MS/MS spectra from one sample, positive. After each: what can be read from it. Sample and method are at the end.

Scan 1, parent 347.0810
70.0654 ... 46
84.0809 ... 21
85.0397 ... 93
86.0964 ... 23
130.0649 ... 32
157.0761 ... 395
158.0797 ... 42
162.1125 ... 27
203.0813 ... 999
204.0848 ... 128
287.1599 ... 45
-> Candidate ion formulas, none certain: C15H15N4O4S+ (score 0.58, explains 86%). If right, neutral C15H14N4O4S, [M+H]+. If C15H15N4O4S+: fragments: 203.0813 C11H11N2O2+, 157.0761 C10H9N2+, 85.0397 C3H5N2O+, 70.0654 C4H8N+. Retention time: 1.8 min.

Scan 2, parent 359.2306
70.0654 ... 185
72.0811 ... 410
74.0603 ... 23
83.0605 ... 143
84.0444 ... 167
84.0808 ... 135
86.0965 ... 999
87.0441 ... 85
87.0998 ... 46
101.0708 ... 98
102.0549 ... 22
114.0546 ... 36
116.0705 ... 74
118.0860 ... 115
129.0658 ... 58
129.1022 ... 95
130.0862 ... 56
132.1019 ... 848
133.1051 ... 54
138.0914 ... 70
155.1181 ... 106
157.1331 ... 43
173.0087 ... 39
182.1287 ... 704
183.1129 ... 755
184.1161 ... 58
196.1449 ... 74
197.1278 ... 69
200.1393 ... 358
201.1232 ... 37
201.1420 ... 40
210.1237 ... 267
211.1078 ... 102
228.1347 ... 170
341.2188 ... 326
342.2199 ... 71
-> Tentatively Gln-Val-Leu, CC(C)CC(NC(=O)C(NC(=O)C(N)CCC(N)=O)C(C)C)C(=O)O or a related isomer (C16H30N4O5, [M+H]+). Retention time: 1.8 min.
Possible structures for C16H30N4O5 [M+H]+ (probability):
  Gln-Val-Leu, CC(C)CC(NC(=O)C(NC(=O)C(N)CCC(N)=O)C(C)C)C(=O)O: 0.33
  Gln-Val-Ile, CCC(C)C(NC(=O)C(NC(=O)C(N)CCC(N)=O)C(C)C)C(=O)O: 0.12
  something else: 0.55
Peaks:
  341.2188 = C16H29N4O4+ (loss of H2O)
  228.1347 = C10H18N3O3+ (loss of C6H13NO2)
  211.1078 = C10H15N2O3+ (loss of C6H16N2O2)
  210.1237 = C10H16N3O2+ (loss of C6H15NO3)
  200.1393 = C9H18N3O2+ (loss of C7H13NO3)
  197.1278 = C10H17N2O2+ (loss of C6H14N2O3)
  196.1449 = C10H18N3O+ (loss of C6H13NO4)
  183.1129 = C9H15N2O2+ (loss of C7H16N2O3)
  182.1287 = C9H16N3O+ (loss of C7H15NO4)
  157.1331 = C8H17N2O+
  155.1181 = C8H15N2O+
  138.0914 = C8H12NO+
  132.1019 = C6H14NO2+
  130.0862 = C6H12NO2+
  129.1022 = C6H13N2O+
  129.0658 = C5H9N2O2+
  118.0860 = C5H12NO2+
  116.0705 = C5H10NO2+
  101.0708 = C4H9N2O+
  87.0441 = C4H7O2+
  86.0965 = C5H12N+
  84.0808 = C5H10N+
  84.0444 = C4H6NO+
  83.0605 = C4H7N2+
  72.0811 = C4H10N+
  70.0654 = C4H8N+

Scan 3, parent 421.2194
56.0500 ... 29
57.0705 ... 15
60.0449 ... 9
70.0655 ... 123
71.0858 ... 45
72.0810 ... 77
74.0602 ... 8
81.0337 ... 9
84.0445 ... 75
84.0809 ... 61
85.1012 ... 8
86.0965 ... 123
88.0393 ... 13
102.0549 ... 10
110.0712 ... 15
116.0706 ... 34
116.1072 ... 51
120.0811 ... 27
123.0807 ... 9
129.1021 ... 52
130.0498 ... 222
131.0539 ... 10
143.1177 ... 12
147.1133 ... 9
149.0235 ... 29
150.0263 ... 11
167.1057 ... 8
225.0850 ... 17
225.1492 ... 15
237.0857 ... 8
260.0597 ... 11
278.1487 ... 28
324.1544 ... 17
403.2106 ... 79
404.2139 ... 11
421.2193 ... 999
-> Mass differences fit H2O to 403.2106. Small ions: 130.0498 C5H8NO3+, 120.0811 C8H10N+, 116.0706 C5H10NO2+, 88.0393 C3H6NO2+, 86.0965 C5H12N+, 84.0809 C5H10N+, 84.0445 C4H6NO+, 72.0810 C4H10N+, 71.0858 C5H11+, 70.0655 C4H8N+, 57.0705 C4H9+, 56.0500 C3H6N+. Possible markers: 86.0965 (leucine or isoleucine immonium), 84.0809 (lysine or pipecolate immonium), 84.0445 (glutamate or glutamine fragment). Retention time: 1.8 min.

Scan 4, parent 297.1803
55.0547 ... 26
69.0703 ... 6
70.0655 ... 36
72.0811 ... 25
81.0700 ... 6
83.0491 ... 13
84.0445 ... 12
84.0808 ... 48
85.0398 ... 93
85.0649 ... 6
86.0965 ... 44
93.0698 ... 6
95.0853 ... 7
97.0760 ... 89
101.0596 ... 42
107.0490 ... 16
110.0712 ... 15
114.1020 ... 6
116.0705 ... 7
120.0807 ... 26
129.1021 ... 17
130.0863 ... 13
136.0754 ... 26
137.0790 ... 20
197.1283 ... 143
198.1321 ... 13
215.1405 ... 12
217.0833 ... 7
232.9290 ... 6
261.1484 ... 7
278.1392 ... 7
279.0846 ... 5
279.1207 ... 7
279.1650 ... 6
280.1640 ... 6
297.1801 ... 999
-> C15H25N2O4+; most likely C15H24N2O4 as [M+H]+. No structure assigned. Retention time: 1.8 min.
Peaks:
  297.1801 = C15H25N2O4+ precursor
  215.1405 = C10H19N2O3+ (loss of C5H6O)
  197.1283 = C10H17N2O2+ (loss of C5H8O2)
  136.0754 = C8H10NO+ (loss of C7H15NO3)
  130.0863 = C6H12NO2+ (loss of C9H13NO2)
  129.1021 = C6H13N2O+ (loss of C9H12O3)
  120.0807 = C8H10N+ (loss of C7H15NO4)
  116.0705 = C5H10NO2+ (loss of C10H15NO2)
  107.0490 = C7H7O+ (loss of C8H18N2O3)
  101.0596 = C5H9O2+ (loss of C10H16N2O2)
  97.0760 = C5H9N2+
  95.0853 = C7H11+
  93.0698 = C7H9+
  86.0965 = C5H12N+
  85.0649 = C5H9O+
  85.0398 = C3H5N2O+
  84.0808 = C5H10N+
  84.0445 = C4H6NO+
  83.0491 = C5H7O+
  81.0700 = C6H9+
  72.0811 = C4H10N+
  70.0655 = C4H8N+
  69.0703 = C5H9+
  55.0547 = C4H7+

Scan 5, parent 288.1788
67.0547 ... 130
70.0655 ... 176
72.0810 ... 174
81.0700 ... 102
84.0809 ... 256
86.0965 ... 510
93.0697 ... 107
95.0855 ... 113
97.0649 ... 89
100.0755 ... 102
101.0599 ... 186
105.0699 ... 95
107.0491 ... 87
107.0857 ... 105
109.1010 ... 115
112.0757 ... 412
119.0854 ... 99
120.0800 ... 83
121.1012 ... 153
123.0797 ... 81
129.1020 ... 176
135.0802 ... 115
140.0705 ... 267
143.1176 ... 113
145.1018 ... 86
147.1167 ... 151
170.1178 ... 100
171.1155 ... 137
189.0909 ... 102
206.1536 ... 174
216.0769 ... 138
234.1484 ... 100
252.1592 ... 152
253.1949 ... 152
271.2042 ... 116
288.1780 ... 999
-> Mass differences fit 2 H2O to 252.1592, 3 H2O to 234.1484. Small ions: 147.1167 C11H15+, 145.1018 C11H13+, 119.0854 C9H11+, 109.1010 C8H13+, 107.0857 C8H11+, 105.0699 C8H9+, 95.0855 C7H11+, 93.0697 C7H9+, 86.0965 C5H12N+, 84.0809 C5H10N+, 81.0700 C6H9+, 72.0810 C4H10N+, 70.0655 C4H8N+, 67.0547 C5H7+. Possible markers: 86.0965 (leucine or isoleucine immonium), 84.0809 (lysine or pipecolate immonium), 70.0655 (proline immonium). Candidate ion formulas, none certain: C14H26NO5+ (score 0.10, explains 74%). Retention time: 1.8 min.

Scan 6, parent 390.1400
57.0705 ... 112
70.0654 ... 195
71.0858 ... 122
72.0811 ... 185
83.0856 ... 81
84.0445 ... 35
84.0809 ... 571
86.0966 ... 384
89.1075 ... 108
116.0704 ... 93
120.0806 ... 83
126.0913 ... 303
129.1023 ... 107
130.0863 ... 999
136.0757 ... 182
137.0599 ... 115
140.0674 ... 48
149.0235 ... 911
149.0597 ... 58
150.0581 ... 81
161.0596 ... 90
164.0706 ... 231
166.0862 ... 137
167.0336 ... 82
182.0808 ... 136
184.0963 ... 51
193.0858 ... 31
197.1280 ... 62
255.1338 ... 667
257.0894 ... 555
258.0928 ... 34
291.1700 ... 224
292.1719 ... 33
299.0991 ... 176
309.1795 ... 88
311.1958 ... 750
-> Small ions: 120.0806 C8H10N+, 116.0704 C5H10NO2+, 89.1075 C4H13N2+, 86.0966 C5H12N+, 84.0809 C5H10N+, 83.0856 C6H11+, 72.0811 C4H10N+, 71.0858 C5H11+, 70.0654 C4H8N+, 57.0705 C4H9+. Possible markers: 86.0966 (leucine or isoleucine immonium), 84.0809 (lysine or pipecolate immonium), 70.0654 (proline immonium). Retention time: 1.8 min.

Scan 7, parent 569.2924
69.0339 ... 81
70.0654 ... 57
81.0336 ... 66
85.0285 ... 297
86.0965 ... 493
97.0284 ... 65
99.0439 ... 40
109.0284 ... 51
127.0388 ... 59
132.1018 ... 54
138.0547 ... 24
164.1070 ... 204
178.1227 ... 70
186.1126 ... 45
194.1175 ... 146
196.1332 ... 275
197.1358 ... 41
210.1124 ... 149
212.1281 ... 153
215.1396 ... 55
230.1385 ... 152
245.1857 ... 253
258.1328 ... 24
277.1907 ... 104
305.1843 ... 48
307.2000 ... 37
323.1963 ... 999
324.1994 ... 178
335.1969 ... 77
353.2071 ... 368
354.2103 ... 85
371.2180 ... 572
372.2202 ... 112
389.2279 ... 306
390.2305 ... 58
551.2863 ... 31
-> Mass differences fit C6H12O6 to 389.2279, C12H20O10 to 245.1857. Small ions: 86.0965 C5H12N+, 85.0285 C4H5O2+, 70.0654 C4H8N+. Possible markers: 86.0965 (leucine or isoleucine immonium). Retention time: 1.8 min.

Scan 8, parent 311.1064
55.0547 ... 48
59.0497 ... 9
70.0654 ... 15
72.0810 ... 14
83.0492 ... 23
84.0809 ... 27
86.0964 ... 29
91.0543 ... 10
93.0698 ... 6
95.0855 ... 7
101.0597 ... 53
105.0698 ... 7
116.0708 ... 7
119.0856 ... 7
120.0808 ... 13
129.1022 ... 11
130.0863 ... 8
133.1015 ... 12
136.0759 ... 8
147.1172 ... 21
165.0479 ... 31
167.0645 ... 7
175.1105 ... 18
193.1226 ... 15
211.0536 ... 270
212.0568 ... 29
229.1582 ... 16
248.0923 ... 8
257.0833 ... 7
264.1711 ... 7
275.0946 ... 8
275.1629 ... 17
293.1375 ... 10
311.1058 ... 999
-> Mass differences fit C6H10O4 to 165.0479. Small ions: 147.1172 C11H15+, 86.0964 C5H12N+, 84.0809 C5H10N+, 72.0810 C4H10N+, 70.0654 C4H8N+, 55.0547 C4H7+. Candidate ion formulas, none certain: C14H19N2O4S+ (score 0.15, explains 89%). Retention time: 1.8 min.

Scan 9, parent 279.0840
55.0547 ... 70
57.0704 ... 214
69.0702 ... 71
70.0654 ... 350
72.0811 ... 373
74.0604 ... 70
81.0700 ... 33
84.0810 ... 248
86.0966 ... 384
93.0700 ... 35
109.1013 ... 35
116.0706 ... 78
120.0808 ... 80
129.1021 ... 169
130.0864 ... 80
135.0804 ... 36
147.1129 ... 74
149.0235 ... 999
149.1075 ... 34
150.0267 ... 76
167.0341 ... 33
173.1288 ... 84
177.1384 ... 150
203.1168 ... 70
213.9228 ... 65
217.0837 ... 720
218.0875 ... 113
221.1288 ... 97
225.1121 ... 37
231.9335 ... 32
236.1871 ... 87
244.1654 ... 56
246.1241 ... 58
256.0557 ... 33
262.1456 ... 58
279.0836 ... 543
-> Small ions: 120.0808 C8H10N+, 116.0706 C5H10NO2+, 86.0966 C5H12N+, 84.0810 C5H10N+, 74.0604 C3H8NO+, 72.0811 C4H10N+, 70.0654 C4H8N+, 69.0702 C5H9+, 57.0704 C4H9+, 55.0547 C4H7+. Possible markers: 86.0966 (leucine or isoleucine immonium), 84.0810 (lysine or pipecolate immonium), 70.0654 (proline immonium). Retention time: 1.8 min.

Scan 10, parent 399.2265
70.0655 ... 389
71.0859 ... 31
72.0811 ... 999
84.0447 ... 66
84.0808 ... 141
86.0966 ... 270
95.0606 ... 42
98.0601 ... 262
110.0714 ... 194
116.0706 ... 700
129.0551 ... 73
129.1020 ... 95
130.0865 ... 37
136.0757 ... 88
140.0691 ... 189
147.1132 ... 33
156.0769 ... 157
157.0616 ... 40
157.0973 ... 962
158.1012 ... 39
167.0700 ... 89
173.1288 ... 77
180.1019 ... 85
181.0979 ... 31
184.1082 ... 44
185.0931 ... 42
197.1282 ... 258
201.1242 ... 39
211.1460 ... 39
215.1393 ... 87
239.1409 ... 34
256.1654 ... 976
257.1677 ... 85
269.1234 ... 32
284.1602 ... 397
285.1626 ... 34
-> Ion formula probably C18H31N4O6+. Another ion of the same compound would help confirm this. Retention time: 1.8 min.
Peaks:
  284.1602 = C13H22N3O4+ (loss of C5H9NO2)
  256.1654 = C12H22N3O3+ (loss of C6H9NO3)
  215.1393 = C10H19N2O3+ (loss of C8H12N2O3)
  197.1282 = C10H17N2O2+
  185.0931 = C8H13N2O3+
  184.1082 = C8H14N3O2+
  180.1019 = C10H14NO2+
  173.1288 = C8H17N2O2+
  167.0700 = C9H11O3+
  157.0973 = C7H13N2O2+
  156.0769 = C6H10N3O2+
  140.0691 = C5H8N4O+•
  136.0757 = C8H10NO+
  129.1020 = C6H13N2O+
  129.0551 = C6H9O3+
  116.0706 = C5H10NO2+
  110.0714 = C5H8N3+
  98.0601 = C5H8NO+
  95.0606 = C5H7N2+
  86.0966 = C5H12N+
  84.0808 = C5H10N+
  84.0447 = C4H6NO+
  72.0811 = C4H10N+
  70.0655 = C4H8N+

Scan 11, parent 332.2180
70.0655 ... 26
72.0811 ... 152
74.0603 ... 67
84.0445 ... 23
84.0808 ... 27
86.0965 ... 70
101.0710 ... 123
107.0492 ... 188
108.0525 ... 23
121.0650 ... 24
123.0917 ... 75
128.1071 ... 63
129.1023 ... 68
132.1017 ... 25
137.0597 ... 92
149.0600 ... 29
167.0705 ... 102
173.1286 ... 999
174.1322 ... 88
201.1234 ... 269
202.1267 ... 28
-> C15H30N3O5+; most likely C15H29N3O5 as [M+H]+. No structure assigned. Retention time: 1.8 min.
Possible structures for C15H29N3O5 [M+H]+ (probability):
  Thr-Val-Leu, CC(C)CC(NC(=O)C(NC(=O)C(N)C(C)O)C(C)C)C(=O)O: 0.20
  Thr-Val-Ile, CCC(C)C(NC(=O)C(NC(=O)C(N)C(C)O)C(C)C)C(=O)O: 0.14
  something else: 0.66
Peaks:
  201.1234 = C9H17N2O3+ (loss of C6H13NO2)
  173.1286 = C8H17N2O2+ (loss of C7H13NO3)
  167.0705 = C9H11O3+ (loss of C6H19N3O2)
  137.0597 = C8H9O2+ (loss of C7H21N3O3)
  129.1023 = C6H13N2O+
  128.1071 = C7H14NO+
  123.0917 = C7H11N2+
  107.0492 = C7H7O+
  101.0710 = C4H9N2O+
  86.0965 = C5H12N+
  74.0603 = C3H8NO+
  72.0811 = C4H10N+

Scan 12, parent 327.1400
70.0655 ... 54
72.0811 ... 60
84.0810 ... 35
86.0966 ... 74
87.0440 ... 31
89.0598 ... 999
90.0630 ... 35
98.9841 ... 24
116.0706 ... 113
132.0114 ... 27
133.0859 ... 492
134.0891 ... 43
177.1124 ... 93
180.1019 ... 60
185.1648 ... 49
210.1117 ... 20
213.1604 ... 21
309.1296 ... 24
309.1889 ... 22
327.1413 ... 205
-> Candidate ion formulas, none certain: C11H23N2O9+ (score 0.67, explains 79%). If right, neutral C11H22N2O9, [M+H]+. If C11H23N2O9+: assigned ions: 180.1019 C10H14NO2+, 177.1124 C8H17O4+, 133.0859 C6H13O3+, 116.0706 C5H10NO2+, 89.0598 C4H9O2+, 86.0966 C5H12N+, 72.0811 C4H10N+, 70.0655 C4H8N+. Retention time: 1.8 min.

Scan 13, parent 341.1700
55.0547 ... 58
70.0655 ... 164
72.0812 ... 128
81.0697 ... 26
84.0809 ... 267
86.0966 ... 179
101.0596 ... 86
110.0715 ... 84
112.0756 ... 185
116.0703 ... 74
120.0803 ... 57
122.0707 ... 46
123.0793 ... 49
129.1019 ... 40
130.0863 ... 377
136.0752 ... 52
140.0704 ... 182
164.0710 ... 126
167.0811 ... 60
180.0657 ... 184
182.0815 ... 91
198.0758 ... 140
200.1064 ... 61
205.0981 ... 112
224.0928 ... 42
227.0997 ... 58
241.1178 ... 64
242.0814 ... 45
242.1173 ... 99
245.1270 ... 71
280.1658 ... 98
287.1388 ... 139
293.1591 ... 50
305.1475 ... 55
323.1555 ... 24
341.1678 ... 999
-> Mass differences fit 2 H2O to 305.1475, 3 H2O to 287.1388. Candidate ion formulas, none certain: C16H25N2O6+ (score 0.86, explains 100%). If right, neutral C16H24N2O6, [M+H]+. If C16H25N2O6+: peaks explained: 305.1475 C16H21N2O4+, 287.1388 C16H19N2O3+, 245.1270 C14H17N2O2+, 242.1173 C15H16NO2+, 242.0814 C14H12NO3+, 241.1178 C11H17N2O4+, 224.0928 C11H14NO4+, 205.0981 C11H13N2O2+, 200.1064 C13H14NO+, 198.0758 C9H12NO4+, 182.0815 C9H12NO3+, 180.0657 C9H10NO3+, 167.0811 C8H11N2O2+, 164.0710 C9H10NO2+, 140.0704 C7H10NO2+, 136.0752 C8H10NO+, 130.0863 C6H12NO2+, 129.1019 C6H13N2O+, 123.0793 C8H11O+, 120.0803 C8H10N+, 116.0703 C5H10NO2+, 112.0756 C6H10NO+, 101.0596 C5H9O2+, 86.0966 C5H12N+, 84.0809 C5H10N+, 81.0697 C6H9+, 72.0812 C4H10N+, 70.0655 C4H8N+, 55.0547 C4H7+. Retention time: 1.8 min.

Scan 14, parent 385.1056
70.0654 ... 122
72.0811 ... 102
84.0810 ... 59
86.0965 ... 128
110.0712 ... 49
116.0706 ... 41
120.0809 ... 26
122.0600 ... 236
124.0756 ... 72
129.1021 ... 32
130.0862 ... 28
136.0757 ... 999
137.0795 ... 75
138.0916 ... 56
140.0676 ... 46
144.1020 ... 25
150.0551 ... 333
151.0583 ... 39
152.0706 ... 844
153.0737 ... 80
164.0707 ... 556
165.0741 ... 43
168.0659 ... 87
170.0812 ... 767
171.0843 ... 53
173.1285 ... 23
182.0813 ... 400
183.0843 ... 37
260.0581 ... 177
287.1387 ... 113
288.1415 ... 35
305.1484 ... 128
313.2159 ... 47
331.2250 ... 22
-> Mass differences fit SO3 to 305.1484. Small ions: 86.0965 C5H12N+, 84.0810 C5H10N+, 72.0811 C4H10N+, 70.0654 C4H8N+. Candidate ion formulas, none certain: C16H21N2O7S+ (score 0.23, explains 97%). Retention time: 1.8 min.

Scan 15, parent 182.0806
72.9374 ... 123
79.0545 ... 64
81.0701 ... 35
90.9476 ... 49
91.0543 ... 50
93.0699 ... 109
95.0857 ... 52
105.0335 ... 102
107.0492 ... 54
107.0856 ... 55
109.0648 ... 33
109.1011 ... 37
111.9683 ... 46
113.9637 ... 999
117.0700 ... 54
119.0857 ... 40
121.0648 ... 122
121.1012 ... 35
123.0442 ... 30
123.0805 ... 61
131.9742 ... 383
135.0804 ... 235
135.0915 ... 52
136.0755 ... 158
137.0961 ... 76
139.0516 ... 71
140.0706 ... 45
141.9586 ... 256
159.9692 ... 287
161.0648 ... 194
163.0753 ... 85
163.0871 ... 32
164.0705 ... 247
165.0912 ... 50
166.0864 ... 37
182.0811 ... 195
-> Ion formula probably C9H12NO3+. Some main peaks are unassigned, so the spectrum may be mixed. Retention time: 1.8 min.

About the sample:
Sample origin: Rattus norvegicus
MS platform: Q Exactive
Preparation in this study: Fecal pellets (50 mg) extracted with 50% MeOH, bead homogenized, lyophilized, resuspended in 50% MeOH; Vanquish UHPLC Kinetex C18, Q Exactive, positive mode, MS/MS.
Sample metadata: material: feces
Project: ONR RatStudy
Accession: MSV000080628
